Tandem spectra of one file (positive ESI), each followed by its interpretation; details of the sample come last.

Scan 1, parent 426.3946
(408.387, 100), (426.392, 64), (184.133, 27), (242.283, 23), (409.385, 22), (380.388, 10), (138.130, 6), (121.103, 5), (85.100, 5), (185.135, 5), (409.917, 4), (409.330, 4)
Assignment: Ion formula C26H52NO3+; adduct and structure open. This scan alone may not settle the call. Eluted at 7.7 min.
Peaks: 184.133: C10H18NO2+; 242.283: C16H36N+; 380.388: C25H50NO+ (CH2O2 lost); 408.387: C26H50NO2+ (H2O lost); 426.392: C26H52NO3+ precursor

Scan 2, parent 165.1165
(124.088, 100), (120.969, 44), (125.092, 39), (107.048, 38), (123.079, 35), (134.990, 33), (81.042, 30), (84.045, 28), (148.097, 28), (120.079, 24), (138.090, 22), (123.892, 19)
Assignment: No annotation. Eluted at 7.8 min.

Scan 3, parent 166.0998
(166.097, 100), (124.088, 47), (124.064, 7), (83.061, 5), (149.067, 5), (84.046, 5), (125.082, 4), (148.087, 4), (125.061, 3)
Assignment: Ion C8H12N3O+, likely [M+H]+ of C8H11N3O; structure open. Eluted at 7.9 min.
Chance of each structure for C8H11N3O [M+H]+: N-(2,4-diaminophenyl)acetamide, CC(=O)Nc1ccc(N)cc1N, p=6%; CC(=O)Nc1ccc(C)c(N)n1 (in silico), p=5%; CC(=O)Nc1nc(N)ccc1C (in silico), p=4%; CC(=O)Nc1cc(C)cc(N)n1 (in silico), p=4%; other, p=81%
Peaks: 83.061: C4H7N2+ (C4H5NO lost); 84.046: C4H6NO+ (C4H6N2 lost); 124.088: C6H10N3+ (C2H2O lost); 148.087: C8H10N3+ (H2O lost); 166.097: C8H12N3O+ precursor

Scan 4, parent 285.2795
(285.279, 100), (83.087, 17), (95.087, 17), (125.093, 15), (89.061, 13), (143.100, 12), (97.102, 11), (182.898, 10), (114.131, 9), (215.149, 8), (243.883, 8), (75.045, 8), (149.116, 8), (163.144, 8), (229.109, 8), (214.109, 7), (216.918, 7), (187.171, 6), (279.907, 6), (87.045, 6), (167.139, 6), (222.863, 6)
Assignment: Ion C18H37O2+, likely [M+H]+ of C18H36O2; structure open. Eluted at 8.0 min.

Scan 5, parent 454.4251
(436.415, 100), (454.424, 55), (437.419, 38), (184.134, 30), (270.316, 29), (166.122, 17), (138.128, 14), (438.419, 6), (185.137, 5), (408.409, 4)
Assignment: Ion formula C28H56NO3+; adduct and structure open. This scan alone may not settle the call. Eluted at 8.3 min.
Peaks: 138.128: C9H16N+; 166.122: C10H16NO+; 184.134: C10H18NO2+; 270.316: C18H40N+; 436.415: C28H54NO2+ (H2O lost); 454.424: C28H56NO3+ precursor

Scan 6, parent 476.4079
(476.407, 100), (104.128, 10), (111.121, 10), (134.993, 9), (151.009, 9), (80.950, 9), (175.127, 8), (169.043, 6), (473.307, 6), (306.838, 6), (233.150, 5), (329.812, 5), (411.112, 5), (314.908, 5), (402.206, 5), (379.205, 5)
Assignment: Ion formula C28H55NNaO3+; adduct and structure open. This ion alone may not settle the call. Eluted at 8.3 min.

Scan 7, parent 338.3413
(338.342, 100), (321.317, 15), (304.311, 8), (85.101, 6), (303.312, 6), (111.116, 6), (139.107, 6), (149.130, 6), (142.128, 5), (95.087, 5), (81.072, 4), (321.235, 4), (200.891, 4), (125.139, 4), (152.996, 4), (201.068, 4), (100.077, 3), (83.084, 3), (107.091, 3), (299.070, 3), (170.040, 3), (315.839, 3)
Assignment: Ion formula C22H44NO+; adduct and structure open. Eluted at 8.3 min.

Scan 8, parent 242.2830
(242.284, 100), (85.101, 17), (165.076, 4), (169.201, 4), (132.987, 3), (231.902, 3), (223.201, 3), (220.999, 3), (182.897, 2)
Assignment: Ion formula probably C16H36N+. Eluted at 8.4 min.

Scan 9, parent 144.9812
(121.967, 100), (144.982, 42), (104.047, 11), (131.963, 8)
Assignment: Likely inorganic or metal-containing ion. Eluted at 8.4 min.

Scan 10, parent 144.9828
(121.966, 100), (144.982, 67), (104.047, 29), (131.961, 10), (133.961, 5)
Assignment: Ion formula probably C5H2N2NaS+. This scan alone may not settle the call. Some main peaks are unassigned, so the spectrum may be mixed. Eluted at 8.4 min.

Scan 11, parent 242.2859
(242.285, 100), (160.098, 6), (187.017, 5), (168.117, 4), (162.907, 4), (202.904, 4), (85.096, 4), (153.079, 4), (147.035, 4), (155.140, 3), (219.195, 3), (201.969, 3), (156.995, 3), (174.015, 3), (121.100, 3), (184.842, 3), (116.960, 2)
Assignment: Ion formula probably C16H36N+. This scan alone may not settle the call. Eluted at 8.5 min.

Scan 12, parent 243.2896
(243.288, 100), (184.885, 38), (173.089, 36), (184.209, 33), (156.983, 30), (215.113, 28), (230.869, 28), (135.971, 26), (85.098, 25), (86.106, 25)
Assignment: Ion formula probably C16H36N+. What was isolated is the M+1 isotope of that ion. Eluted at 8.5 min.

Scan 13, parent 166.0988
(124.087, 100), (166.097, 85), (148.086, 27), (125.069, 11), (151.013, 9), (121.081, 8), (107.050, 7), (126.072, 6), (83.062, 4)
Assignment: Neutral losses: C2H2O to 124.087. Candidate ion formulas, none certain: C8H12N3O+ 0.52. Top candidate: [M+H]+ of C8H11N3O. Under C8H12N3O+: main product ions: 148.086 C8H10N3+, 124.087 C6H10N3+, 107.050 C7H7O+. Eluted at 8.5 min.

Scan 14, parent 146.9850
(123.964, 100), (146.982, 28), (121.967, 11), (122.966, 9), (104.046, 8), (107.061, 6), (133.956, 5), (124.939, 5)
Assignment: Likely inorganic or metal-containing ion. Eluted at 8.6 min.

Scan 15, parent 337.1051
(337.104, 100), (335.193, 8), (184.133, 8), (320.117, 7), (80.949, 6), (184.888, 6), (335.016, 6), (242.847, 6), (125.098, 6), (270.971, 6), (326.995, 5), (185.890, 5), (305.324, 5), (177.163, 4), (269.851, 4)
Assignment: Ion formula probably C18H18NaO5+. This scan alone may not settle the call. Eluted at 8.6 min.

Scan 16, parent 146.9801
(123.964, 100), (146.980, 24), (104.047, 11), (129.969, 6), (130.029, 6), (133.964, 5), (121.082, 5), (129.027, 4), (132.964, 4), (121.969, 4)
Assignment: Likely inorganic or metal-containing ion. Eluted at 8.6 min.

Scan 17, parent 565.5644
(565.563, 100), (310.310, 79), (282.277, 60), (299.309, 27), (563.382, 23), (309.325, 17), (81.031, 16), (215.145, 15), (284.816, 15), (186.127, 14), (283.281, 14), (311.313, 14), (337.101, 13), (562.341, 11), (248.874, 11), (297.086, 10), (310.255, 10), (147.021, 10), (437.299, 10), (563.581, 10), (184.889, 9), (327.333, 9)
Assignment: Ion formula C36H73N2O2+; adduct and structure open. This scan alone may not settle the call. Eluted at 8.7 min.

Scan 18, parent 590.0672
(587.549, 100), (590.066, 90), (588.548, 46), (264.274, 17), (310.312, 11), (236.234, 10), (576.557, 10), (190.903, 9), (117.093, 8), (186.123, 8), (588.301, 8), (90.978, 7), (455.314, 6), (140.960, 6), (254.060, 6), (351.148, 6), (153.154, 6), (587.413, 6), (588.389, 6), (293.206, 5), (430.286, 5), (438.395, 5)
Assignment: Likely inorganic or metal-containing ion. This scan alone may not settle the call. Eluted at 8.8 min.

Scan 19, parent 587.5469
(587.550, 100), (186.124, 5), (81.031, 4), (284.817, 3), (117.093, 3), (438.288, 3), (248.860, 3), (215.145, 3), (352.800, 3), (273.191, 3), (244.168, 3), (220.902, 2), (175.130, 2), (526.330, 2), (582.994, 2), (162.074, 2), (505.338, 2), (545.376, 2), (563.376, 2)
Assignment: Ion formula probably C36H72N2NaO2+. This ion alone may not settle the call. Eluted at 8.8 min.

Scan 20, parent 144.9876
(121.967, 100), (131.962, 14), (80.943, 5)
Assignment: Likely inorganic or metal-containing ion. Eluted at 8.9 min.

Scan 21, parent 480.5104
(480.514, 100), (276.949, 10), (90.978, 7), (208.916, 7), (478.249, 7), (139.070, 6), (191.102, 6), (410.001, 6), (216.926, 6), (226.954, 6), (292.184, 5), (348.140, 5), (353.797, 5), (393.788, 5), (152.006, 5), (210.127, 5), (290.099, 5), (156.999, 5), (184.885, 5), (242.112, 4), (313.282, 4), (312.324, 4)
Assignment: Ion formula probably C32H66NO+. This scan alone may not settle the call. Eluted at 8.9 min.

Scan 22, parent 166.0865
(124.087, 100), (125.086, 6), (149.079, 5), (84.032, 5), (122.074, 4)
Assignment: Candidate ion formulas, none certain: C9H12NO2+ 0.61. Top candidate: [M+H]+ of C9H11NO2. Eluted at 9.0 min.

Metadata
Mass spectrometer: impact
Method: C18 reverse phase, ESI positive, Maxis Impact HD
Run type: blank
Dataset: Malawi Legume Study
Repository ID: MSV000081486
